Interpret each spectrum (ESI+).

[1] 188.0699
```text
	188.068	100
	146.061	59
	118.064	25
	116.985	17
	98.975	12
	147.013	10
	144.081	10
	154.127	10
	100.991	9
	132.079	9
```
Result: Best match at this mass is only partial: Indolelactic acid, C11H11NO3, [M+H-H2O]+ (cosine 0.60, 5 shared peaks). Tentative formulas, best first: C11H10NO2+, score 0.66. Under C11H10NO2+: main product ions: 146.061 C9H8NO+, 144.081 C10H10N+, 118.064 C8H8N+. Mass differences fit CO2 to 144.081. Retention time: 2.9 min.

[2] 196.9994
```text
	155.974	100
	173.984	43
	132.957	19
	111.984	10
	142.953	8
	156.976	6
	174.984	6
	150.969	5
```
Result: Likely inorganic or metal-containing ion. Retention time: 3.4 min.

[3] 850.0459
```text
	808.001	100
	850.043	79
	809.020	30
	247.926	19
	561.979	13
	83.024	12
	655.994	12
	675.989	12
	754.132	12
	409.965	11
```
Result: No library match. Formula: undetermined. Mass differences fit C3H6 to 808.001. Retention time: 3.0 min.

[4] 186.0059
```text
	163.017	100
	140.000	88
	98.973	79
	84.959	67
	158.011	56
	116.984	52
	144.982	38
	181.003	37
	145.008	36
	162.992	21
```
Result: Probably not a sample metabolite as such: calcium adduct ion, CaC6H7N2ONa+. Retention time: 3.1 min.

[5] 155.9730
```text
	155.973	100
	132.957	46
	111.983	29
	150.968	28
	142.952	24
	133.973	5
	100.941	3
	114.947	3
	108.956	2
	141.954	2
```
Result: Likely inorganic or metal-containing ion. Retention time: 2.9 min.

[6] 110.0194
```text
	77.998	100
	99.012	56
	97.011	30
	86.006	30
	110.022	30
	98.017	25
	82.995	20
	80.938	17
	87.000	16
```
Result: Probably not a sample metabolite as such: magnesium adduct ion, MgC2H7O2Na+. This scan alone may not settle the call. Retention time: 3.2 min.

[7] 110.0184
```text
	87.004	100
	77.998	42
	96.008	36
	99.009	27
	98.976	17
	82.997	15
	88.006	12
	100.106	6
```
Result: Probably not a sample metabolite as such: magnesium adduct ion, MgC2H7O2Na+. Retention time: 3.2 min.

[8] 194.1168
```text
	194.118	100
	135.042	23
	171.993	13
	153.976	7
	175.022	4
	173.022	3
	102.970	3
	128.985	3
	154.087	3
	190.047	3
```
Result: The ion is C11H16NO2+. This scan alone may not settle the call. Retention time: 3.0 min.

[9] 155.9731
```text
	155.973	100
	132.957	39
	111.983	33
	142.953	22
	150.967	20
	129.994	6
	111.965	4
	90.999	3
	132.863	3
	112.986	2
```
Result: Likely inorganic or metal-containing ion. Retention time: 2.9 min.

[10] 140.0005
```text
	98.974	100 H3O4S+ (C2H3N lost)
	116.986	19
	134.995	10
	139.997	7
	126.968	7
	106.024	7
	113.958	6
	78.983	6
	99.059	6
	122.991	5
```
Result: Ion formula probably C2H6NO4S+. This scan alone may not settle the call. Retention time: 3.3 min.

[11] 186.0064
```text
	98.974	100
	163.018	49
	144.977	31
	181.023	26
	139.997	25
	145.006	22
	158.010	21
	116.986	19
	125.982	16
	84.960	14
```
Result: Probably not a sample metabolite as such: calcium adduct ion, CaC6H7N2ONa+. This scan alone may not settle the call. Retention time: 3.1 min.

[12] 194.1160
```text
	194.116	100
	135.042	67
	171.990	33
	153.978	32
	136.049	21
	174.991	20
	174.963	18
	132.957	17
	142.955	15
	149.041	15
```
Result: Ion formula probably C11H16NO2+. This scan alone may not settle the call. Some main peaks are unassigned, so the spectrum may be mixed. Retention time: 2.9 min.

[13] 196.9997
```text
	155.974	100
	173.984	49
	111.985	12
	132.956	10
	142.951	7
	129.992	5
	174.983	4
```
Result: Likely inorganic or metal-containing ion. Retention time: 2.9 min.

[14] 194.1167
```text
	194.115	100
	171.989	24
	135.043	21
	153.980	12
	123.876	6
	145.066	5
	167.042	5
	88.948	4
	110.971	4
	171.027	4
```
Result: Ion formula probably C11H16NO2+. This scan alone may not settle the call. Retention time: 3.0 min.

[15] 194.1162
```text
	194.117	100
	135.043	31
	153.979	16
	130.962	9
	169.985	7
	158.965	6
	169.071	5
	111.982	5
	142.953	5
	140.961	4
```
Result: The ion is C11H16NO2+. This scan alone may not settle the call. Retention time: 3.1 min.

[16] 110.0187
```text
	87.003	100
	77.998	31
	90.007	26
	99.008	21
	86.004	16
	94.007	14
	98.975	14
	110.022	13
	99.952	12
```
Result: Probably not a sample metabolite as such: magnesium adduct ion, MgC2H7O2Na+. This scan alone may not settle the call. Retention time: 3.3 min.

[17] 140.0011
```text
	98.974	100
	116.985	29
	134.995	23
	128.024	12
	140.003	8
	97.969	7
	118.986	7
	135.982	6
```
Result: Likely inorganic or metal-containing ion. Retention time: 3.2 min.

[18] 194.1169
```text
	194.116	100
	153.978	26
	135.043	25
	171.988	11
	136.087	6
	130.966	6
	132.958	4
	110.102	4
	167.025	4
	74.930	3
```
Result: Ion formula probably C11H16NO2+. Retention time: 3.0 min.

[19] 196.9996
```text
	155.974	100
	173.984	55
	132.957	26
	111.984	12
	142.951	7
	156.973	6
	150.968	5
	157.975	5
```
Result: Likely inorganic or metal-containing ion. Retention time: 2.9 min.

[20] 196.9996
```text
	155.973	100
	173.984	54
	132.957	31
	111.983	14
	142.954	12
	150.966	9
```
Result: Likely inorganic or metal-containing ion. Retention time: 2.9 min.

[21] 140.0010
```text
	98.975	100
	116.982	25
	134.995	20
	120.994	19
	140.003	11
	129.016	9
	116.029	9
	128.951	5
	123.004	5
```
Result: Likely inorganic or metal-containing ion. Retention time: 3.2 min.

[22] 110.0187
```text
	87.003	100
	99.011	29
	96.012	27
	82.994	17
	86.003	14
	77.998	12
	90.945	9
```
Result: Probably not a sample metabolite as such: magnesium adduct ion, MgC2H7O2Na+. Retention time: 3.3 min.

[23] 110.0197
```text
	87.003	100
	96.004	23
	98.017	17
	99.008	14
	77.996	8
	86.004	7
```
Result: Probably not a sample metabolite as such: magnesium adduct ion, MgC2H7O2Na+. This scan alone may not settle the call. Retention time: 3.3 min.

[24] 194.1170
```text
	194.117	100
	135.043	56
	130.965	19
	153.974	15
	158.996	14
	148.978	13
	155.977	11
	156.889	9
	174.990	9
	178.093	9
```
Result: Ion formula probably C11H16NO2+. Retention time: 2.9 min.

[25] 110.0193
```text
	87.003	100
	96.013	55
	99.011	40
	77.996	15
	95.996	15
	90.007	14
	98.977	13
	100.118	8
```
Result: Probably not a sample metabolite as such: magnesium adduct ion, MgC2H7O2Na+. Retention time: 3.3 min.

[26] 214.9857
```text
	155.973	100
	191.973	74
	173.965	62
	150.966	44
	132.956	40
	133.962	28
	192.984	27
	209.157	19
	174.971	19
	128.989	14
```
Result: Likely inorganic or metal-containing ion. This scan alone may not settle the call. Retention time: 3.1 min.

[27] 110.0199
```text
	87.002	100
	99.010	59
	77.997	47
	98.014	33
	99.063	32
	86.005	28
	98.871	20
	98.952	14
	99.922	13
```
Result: Probably not a sample metabolite as such: magnesium adduct ion, MgC2H7O2Na+. This scan alone may not settle the call. Retention time: 3.3 min.

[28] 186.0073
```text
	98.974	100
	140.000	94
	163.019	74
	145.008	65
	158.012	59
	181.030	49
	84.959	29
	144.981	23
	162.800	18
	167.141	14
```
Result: Probably not a sample metabolite as such: calcium adduct ion, CaC6H7N2ONa+. Retention time: 3.1 min.

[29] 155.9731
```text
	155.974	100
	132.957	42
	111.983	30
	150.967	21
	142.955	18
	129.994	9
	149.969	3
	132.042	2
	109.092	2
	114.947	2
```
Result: Likely inorganic or metal-containing ion. Retention time: 2.9 min.

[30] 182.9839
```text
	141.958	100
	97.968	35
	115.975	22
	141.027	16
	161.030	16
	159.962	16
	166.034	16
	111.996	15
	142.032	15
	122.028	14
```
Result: Likely inorganic or metal-containing ion. This scan alone may not settle the call. Retention time: 3.4 min.

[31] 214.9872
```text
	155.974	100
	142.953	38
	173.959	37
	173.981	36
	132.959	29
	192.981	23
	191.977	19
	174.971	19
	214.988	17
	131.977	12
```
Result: Likely inorganic or metal-containing ion. This scan alone may not settle the call. Retention time: 3.1 min.

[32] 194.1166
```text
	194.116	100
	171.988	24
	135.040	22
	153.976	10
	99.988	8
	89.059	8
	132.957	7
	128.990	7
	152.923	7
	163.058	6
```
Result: Ion formula probably C11H16NO2+. This scan alone may not settle the call. Retention time: 2.9 min.

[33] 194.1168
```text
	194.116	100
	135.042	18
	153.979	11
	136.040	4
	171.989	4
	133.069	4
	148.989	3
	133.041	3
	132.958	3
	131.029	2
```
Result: C11H16NO2+; most likely C11H15NO2 as [M+H]+. No structure assigned. Retention time: 3.1 min.

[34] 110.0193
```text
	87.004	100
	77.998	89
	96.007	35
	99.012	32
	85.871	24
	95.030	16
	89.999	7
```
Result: Probably not a sample metabolite as such: magnesium adduct ion, MgC2H7O2Na+. Retention time: 3.2 min.

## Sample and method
Organism: Mus musculus
Acquired on: Bruker impact HD (Q-TOF)
Study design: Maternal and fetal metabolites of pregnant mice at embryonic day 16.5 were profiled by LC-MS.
Time: embryonic day 16.5
Project: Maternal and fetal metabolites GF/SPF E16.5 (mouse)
